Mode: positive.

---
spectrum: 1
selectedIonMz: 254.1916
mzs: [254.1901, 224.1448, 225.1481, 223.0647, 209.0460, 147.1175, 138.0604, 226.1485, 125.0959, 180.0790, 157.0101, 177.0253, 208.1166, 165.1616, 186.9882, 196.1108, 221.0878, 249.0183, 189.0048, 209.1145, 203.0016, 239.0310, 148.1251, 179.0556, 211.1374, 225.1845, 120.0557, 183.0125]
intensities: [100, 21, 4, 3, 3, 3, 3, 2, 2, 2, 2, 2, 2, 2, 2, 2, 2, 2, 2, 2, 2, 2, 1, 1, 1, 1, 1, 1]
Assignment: Tentative composition C18H24N+. RT = 5.4 min

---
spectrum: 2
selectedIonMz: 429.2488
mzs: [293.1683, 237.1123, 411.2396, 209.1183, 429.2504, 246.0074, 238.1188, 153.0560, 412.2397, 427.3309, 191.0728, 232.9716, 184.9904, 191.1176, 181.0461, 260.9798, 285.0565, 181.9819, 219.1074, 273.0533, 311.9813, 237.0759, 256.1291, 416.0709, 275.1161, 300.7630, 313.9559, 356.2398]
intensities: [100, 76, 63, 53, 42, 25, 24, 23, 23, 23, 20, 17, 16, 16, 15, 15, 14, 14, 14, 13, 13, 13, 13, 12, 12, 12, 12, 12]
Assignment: The ion is C22H37O8+. A better scan would help confirm this. Much of the strong signal is not assigned to this ion. RT = 6.3 min

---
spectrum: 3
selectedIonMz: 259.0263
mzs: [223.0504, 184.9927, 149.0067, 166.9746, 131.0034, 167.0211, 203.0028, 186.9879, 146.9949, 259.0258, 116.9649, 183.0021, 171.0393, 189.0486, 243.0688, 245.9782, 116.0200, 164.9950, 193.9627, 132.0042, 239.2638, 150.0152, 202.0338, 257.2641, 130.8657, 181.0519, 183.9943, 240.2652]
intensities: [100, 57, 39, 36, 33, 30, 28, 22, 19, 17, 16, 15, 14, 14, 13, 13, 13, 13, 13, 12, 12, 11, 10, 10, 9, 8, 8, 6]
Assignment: Probably not a sample metabolite as such: iron adduct ion, FeC9H15O5+. A better scan would help confirm this. Estimated probability 0.77. RT = 6.8 min

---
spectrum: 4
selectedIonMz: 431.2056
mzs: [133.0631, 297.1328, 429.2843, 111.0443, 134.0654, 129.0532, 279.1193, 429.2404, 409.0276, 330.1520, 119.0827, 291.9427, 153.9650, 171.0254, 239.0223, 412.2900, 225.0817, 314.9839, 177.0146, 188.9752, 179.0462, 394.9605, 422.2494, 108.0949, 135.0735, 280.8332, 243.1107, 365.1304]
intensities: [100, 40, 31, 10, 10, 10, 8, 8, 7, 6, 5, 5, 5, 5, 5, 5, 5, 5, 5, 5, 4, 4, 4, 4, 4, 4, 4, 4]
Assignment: Tentative composition C24H31O7+. A better scan would help confirm this. Much of the strong signal is not assigned to this ion. RT = 7.0 min

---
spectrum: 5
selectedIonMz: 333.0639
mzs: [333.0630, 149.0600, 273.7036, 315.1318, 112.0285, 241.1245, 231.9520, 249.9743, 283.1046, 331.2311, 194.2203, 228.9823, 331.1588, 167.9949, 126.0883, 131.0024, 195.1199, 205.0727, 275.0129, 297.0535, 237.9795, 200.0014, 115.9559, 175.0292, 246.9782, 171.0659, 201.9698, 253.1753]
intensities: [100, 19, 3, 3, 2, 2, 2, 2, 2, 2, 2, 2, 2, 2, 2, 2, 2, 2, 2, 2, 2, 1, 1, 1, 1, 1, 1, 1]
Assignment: [M+Na]+ of C12H14N4O4S, probably Sulfadimethoxine, COc1cc(NS(=O)(=O)c2ccc(N)cc2)nc(OC)n1. Another ion of the same compound would help confirm this. Estimated probability 0.74. RT = 4.9 min.
Peak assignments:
  149.0600 = C9H9O2+
  200.0014 = C7H6NO4S+
  205.0727 = C9H9N4O2+
  333.0630 = precursor

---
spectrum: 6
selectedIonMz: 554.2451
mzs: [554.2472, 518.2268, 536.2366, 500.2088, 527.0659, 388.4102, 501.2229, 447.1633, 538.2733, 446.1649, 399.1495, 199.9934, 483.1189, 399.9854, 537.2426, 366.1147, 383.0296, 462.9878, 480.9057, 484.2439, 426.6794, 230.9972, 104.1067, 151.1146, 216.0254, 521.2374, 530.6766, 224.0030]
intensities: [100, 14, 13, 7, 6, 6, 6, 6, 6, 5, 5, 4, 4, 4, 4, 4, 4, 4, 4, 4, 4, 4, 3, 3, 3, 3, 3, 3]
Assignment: Mass differences fit H2O to 536.2366. Tentative formulas, best first: C23H40NO14+ (score 0.54, explains 53%). The first would be C23H39NO14 as [M+H]+. Under C23H40NO14+: assigned ions: 536.2366 C23H38NO13+, 518.2268 C23H36NO12+, 399.1495 C15H27O12+, 230.9972 C4H7O11+, 224.0030 C5H6NO9+, 104.1067 C5H14NO+. RT = 5.7 min

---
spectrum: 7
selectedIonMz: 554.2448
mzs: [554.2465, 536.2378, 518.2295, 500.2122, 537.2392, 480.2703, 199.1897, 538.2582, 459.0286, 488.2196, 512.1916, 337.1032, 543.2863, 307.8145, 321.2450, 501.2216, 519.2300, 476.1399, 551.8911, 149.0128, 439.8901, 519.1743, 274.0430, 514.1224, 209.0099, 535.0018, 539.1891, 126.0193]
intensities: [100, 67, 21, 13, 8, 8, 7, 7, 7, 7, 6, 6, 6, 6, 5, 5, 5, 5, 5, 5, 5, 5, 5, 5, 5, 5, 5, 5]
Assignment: Mass differences fit 3 H2O to 500.2122. Low-mass fragments fit 126.0193 C5H4NO3+. RT = 5.2 min

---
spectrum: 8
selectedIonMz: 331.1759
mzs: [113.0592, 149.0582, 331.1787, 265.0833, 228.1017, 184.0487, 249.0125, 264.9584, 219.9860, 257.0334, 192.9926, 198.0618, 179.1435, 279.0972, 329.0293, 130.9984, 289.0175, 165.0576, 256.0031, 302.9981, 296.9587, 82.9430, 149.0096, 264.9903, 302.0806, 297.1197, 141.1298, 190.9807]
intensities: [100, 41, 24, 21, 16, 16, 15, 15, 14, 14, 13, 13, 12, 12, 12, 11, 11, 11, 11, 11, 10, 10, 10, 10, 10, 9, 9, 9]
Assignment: Tentative composition C16H27O7+. RT = 6.5 min

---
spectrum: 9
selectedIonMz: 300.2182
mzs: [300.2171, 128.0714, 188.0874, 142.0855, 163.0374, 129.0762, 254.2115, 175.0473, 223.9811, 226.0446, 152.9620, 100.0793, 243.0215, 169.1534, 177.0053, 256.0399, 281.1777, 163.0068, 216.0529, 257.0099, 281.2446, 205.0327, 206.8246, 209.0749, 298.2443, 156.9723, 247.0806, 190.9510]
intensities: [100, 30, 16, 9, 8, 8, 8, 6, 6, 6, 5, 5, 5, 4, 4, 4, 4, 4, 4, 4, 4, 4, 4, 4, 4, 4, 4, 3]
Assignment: Likely formula C16H29NO4 ([M+H]+, ion C16H30NO4+). RT = 5.7 min

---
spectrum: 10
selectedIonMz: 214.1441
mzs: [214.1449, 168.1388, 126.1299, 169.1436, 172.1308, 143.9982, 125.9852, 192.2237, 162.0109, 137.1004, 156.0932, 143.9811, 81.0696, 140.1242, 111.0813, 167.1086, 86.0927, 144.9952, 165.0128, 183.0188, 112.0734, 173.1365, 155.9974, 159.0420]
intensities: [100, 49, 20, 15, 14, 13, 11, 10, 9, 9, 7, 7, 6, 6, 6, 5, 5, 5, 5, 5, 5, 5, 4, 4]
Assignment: Tentative composition C11H20NO3+. RT = 5.2 min

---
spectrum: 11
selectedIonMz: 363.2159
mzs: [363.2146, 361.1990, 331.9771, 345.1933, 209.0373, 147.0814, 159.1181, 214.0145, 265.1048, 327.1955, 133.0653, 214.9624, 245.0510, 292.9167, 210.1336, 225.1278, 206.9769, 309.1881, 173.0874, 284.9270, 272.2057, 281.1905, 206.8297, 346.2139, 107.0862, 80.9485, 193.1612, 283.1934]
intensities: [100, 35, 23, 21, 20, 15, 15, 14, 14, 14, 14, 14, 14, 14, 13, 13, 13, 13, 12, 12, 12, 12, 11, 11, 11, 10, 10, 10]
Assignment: Tentative composition C21H31O5+. RT = 5.5 min

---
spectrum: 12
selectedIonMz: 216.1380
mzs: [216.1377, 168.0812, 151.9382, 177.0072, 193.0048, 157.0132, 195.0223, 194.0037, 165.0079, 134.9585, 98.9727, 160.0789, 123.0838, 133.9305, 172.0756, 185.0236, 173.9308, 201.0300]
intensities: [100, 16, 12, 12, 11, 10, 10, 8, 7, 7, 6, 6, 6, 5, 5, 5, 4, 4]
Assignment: Tentative composition C14H18NO+. A better scan would help confirm this. RT = 6.7 min

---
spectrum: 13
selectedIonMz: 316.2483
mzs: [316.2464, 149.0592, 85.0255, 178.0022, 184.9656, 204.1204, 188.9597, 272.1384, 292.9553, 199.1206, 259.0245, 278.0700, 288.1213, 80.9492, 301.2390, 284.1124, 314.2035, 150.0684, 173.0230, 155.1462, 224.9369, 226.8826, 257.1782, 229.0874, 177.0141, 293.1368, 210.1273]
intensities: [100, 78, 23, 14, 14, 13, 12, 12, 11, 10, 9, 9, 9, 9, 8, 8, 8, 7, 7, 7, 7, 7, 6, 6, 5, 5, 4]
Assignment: The ion is C17H34NO4+. A better scan would help confirm this. RT = 6.2 min

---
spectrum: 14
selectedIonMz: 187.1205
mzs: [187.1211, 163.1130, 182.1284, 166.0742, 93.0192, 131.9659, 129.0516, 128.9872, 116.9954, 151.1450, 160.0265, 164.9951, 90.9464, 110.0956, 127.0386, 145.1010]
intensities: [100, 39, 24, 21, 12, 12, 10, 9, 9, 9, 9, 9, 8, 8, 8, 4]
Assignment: Tentative composition C10H16N2Na+. Another ion of the same compound would help confirm this. RT = 5.9 min

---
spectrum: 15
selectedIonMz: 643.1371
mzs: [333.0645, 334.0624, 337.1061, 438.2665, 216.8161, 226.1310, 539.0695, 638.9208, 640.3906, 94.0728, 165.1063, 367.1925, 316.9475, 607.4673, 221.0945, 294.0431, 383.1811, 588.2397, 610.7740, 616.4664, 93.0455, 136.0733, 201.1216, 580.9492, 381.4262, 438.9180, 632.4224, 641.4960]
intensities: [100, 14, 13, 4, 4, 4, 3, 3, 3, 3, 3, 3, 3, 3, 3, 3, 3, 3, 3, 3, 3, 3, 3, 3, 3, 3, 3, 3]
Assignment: [2M+Na]+ of C12H14N4O4S, probably Sulfadimethoxine, COc1cc(NS(=O)(=O)c2ccc(N)cc2)nc(OC)n1. Another ion of the same compound would help confirm this. Estimated probability 0.74. RT = 4.9 min

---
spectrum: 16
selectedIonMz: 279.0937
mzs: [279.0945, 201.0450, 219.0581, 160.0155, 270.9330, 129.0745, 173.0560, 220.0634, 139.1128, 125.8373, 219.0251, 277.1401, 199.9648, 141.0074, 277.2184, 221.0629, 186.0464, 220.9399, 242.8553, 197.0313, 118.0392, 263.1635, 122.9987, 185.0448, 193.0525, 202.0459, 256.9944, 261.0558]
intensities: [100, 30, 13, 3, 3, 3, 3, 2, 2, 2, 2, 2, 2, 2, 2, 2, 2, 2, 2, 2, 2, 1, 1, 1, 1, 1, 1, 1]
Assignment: Tentatively Triphenylphosphine oxide, O=P(c1ccccc1)(c1ccccc1)c1ccccc1 (C18H15OP, [M+H]+). Class: Benzene and substituted derivatives. Estimated probability 0.58. RT = 6.3 min.
Peak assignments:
  122.9987 = C6H4OP+
  201.0450 = C12H10OP+ (loss of C6H6)
  279.0945 = precursor
Structure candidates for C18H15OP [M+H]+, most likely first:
  Triphenylphosphine oxide, O=P(c1ccccc1)(c1ccccc1)c1ccccc1 (0.58)
  other (0.42)

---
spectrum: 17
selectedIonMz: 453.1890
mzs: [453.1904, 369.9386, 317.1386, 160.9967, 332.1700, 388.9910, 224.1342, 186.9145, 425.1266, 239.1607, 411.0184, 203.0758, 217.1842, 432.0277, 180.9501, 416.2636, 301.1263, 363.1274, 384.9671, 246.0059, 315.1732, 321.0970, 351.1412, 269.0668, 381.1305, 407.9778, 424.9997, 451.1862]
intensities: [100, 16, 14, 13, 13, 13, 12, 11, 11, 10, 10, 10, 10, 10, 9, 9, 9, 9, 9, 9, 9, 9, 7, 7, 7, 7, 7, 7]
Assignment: Tentative composition C24H30NaO7+. Another ion of the same compound would help confirm this. RT = 7.0 min

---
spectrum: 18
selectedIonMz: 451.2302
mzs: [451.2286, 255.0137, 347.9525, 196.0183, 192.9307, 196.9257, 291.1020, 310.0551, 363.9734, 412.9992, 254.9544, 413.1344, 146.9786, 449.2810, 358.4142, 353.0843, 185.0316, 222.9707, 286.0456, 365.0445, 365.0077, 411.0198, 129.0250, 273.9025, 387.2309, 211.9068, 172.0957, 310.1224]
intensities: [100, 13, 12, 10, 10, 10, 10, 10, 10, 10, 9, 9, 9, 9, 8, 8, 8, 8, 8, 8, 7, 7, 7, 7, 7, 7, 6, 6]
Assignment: Tentative composition C22H36NaO8+. Another ion of the same compound would help confirm this. RT = 6.3 min

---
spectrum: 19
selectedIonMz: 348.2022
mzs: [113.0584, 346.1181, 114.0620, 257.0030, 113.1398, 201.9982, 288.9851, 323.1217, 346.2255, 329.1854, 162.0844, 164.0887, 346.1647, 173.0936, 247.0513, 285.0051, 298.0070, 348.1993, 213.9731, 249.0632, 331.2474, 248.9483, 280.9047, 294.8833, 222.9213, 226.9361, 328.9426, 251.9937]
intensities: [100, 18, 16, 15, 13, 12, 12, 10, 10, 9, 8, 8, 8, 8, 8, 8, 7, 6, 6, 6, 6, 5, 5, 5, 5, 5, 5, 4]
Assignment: Tentative composition C16H30NO7+. Estimated probability 0.58. RT = 6.5 min.
Peak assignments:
  113.0584 = C6H9O2+
  348.1993 = precursor
Structure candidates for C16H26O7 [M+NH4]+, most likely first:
  Tetraethylene glycol dimethacrylate, C=C(C)C(=O)OCCOCCOCCOCCOC(=O)C(=C)C (0.43)
  other (0.57)

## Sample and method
Sample origin: Mus musculus
MS platform: Bruker impact HD (Q-TOF)
Time: embryonic day 17.5
Material: fetal liver
Study: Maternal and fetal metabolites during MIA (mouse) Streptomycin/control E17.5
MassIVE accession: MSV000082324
